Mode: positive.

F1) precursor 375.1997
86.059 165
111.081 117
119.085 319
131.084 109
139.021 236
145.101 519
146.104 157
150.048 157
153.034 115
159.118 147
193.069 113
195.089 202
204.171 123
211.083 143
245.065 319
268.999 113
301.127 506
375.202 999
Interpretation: Best ion formula, uncertain: C22H31O3S+. RT = 6.2 min

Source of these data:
Organism or sample type: Eggerthella lenta
Mass spectrometer: maXis
Preparation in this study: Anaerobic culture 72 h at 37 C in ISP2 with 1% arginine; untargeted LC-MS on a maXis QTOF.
Sample metadata: time: 72 h; method: maXis; setting: anaerobic, 37 C; medium: ISP2 with 1% arginine; strain: RC46F
Dataset: UCSF E lenta cultures of 30 isolates
Keywords: culture
Repository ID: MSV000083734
